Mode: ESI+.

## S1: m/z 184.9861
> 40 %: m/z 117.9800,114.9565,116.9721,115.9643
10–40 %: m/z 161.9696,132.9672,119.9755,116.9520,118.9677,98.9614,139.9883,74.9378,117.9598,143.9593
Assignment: Reads as inorganic or metal-containing ion. Estimated probability 0.80. Elutes at 305 s.

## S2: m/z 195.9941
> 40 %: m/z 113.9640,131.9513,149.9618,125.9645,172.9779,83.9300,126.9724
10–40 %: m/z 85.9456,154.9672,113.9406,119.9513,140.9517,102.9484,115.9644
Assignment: Reads as inorganic or metal-containing ion. Estimated probability 0.80. Elutes at 307 s.

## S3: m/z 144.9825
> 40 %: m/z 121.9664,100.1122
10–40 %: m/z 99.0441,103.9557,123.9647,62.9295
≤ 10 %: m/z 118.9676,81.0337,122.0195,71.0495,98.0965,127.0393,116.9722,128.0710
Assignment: Reads as inorganic or metal-containing ion. A better scan would help confirm this. Estimated probability 0.78. Elutes at 307 s.

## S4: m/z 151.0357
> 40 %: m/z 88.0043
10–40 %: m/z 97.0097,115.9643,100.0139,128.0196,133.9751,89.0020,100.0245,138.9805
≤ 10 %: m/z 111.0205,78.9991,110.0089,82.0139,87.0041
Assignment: Reads as magnesium adduct ion (MgC5H7N2O2+). A better scan would help confirm this. Estimated probability 0.77. Elutes at 309 s.

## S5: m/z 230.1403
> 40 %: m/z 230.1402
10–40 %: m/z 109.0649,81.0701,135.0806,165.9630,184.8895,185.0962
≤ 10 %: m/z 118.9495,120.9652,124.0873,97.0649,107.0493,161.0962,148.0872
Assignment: Tentative composition C12H16N5+. A better scan would help confirm this. Elutes at 309 s.

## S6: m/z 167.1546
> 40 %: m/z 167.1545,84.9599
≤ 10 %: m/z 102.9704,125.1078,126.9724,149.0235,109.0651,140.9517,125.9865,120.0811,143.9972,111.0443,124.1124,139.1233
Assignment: Tentative composition C10H19N2+. This spectrum alone may not be enough to confirm it. Elutes at 313 s.

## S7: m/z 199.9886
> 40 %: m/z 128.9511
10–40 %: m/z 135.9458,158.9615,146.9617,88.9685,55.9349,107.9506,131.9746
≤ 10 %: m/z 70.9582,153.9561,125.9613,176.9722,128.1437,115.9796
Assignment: Reads as inorganic or metal-containing ion. Estimated probability 0.80. Elutes at 314 s.

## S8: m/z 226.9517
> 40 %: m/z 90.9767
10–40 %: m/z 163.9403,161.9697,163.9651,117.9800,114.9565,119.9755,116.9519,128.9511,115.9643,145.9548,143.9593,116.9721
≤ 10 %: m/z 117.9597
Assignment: Reads as inorganic or metal-containing ion. Estimated probability 0.80. Elutes at 319 s.

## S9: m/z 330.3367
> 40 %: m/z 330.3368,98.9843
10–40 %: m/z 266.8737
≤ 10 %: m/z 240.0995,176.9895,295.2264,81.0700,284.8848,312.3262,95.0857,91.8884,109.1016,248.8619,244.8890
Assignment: Ion formula C20H44NO2+; adduct and structure open. A better scan would help confirm this. Much of the strong signal is not assigned to this ion. Elutes at 320 s.

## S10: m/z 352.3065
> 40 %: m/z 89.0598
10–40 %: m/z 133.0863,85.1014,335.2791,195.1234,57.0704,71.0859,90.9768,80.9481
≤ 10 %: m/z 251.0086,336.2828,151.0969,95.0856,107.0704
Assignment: [M+NH4]+ of C18H38O5; a weak lead is 2-[2-[2-(2-decoxyethoxy)ethoxy]ethoxy]ethanol, CCCCCCCCCCOCCOCCOCCOCCO or something close to it. Estimated probability 0.60. Elutes at 321 s.
Chance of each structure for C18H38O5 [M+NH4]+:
- 2-[2-[2-(2-decoxyethoxy)ethoxy]ethoxy]ethanol, CCCCCCCCCCOCCOCCOCCOCCO (60%)
- 2-[2-[2-[2-(8-methylnonoxy)ethoxy]ethoxy]ethoxy]ethanol, CC(C)CCCCCCCOCCOCCOCCOCCO (7%)
- something else (33%)
Peak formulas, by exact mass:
- 335.2791 = C18H39O5+ loss of NH3
- 195.1234 = C8H19O5+
- 151.0969 = C6H15O4+
- 107.0704 = C4H11O3+
- 95.0856 = C7H11+
- 85.1014 = C6H13+
- 71.0859 = C5H11+
- 57.0704 = C4H9+

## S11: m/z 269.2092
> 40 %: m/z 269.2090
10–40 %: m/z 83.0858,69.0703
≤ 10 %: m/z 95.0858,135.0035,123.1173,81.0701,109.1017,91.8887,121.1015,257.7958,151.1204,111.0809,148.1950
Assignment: C14H30NaO3+; most likely C14H30O3 as [M+Na]+. No structure assigned. This ion alone may not settle the call. Estimated probability 0.87. Elutes at 321 s.
Peak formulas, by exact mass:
- 269.2090 = precursor
- 123.1173 = C9H15+
- 121.1015 = C9H13+
- 111.0809 = C7H11O+
- 109.1017 = C8H13+
- 95.0858 = C7H11+
- 83.0858 = C6H11+
- 81.0701 = C6H9+
- 69.0703 = C5H9+

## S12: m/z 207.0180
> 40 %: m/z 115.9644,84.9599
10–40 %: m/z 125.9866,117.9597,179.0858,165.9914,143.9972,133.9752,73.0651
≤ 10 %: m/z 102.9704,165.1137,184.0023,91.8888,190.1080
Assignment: Reads as inorganic or metal-containing ion. Estimated probability 0.80. Elutes at 322 s.

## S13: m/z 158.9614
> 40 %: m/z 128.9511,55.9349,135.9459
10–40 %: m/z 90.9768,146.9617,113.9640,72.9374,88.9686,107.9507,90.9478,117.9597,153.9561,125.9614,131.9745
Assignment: Reads as inorganic or metal-containing ion. Estimated probability 0.80. Elutes at 324 s.

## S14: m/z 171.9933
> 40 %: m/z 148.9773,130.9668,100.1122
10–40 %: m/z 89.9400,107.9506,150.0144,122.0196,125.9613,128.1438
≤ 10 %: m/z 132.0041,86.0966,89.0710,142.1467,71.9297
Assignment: Reads as inorganic or metal-containing ion. Estimated probability 0.80. Elutes at 324 s.

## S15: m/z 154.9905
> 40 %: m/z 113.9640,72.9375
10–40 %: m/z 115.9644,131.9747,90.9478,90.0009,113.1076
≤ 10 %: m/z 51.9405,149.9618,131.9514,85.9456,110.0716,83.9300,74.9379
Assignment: Reads as inorganic or metal-containing ion. Estimated probability 0.80. Elutes at 327 s.

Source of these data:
Organism or sample type: Homo sapiens
MS platform: Q Exactive
Study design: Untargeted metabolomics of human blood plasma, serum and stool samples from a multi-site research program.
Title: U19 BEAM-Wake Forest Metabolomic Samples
Keywords: Serum, Plasma, Fecal
